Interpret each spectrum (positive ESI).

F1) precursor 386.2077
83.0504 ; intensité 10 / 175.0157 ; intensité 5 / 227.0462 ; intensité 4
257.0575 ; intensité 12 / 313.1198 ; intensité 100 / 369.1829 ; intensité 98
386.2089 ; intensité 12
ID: Best ion formula, uncertain: C19H33NO5P+. Estimated probability 0.57. Elutes at 50 s.
Assigned peaks: 83.0504 C5H7O+; 175.0157 C6H8O4P+; 257.0575 C11H14O5P+; 313.1198 C15H22O5P+; 369.1829 C19H30O5P+; 386.2089 C19H33NO5P+ (precursor)

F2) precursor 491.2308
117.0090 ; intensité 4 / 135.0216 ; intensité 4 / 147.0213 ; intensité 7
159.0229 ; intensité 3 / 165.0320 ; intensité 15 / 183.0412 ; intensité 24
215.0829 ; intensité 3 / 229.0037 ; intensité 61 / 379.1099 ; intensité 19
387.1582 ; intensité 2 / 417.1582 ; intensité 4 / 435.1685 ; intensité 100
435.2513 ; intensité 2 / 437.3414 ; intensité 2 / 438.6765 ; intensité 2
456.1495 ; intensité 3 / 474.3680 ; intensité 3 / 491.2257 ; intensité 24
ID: Best ion formula, uncertain: C23H41O7P2+. Class: Benzene and substituted derivatives. Estimated probability 0.59. Elutes at 109 s.
Assigned peaks: 147.0213 C5H8O3P+; 165.0320 C5H10O4P+; 229.0037 C5H11O6P2+; 379.1099 C15H25O7P2+; 417.1582 C19H31O6P2+; 435.1685 C19H33O7P2+

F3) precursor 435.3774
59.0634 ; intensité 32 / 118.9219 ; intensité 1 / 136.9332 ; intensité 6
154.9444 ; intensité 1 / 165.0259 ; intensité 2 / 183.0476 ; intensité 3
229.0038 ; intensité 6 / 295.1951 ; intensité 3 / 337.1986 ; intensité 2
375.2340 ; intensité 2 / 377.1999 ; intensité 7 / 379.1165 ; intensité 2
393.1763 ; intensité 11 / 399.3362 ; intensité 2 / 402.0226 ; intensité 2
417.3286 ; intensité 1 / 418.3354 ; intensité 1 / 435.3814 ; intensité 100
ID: Composition C23H51N2O5+; not identified further. This ion alone may not settle the call. Elutes at 137 s.

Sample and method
Sample metadata: method: positive ion mode; run type: pooled QC
Data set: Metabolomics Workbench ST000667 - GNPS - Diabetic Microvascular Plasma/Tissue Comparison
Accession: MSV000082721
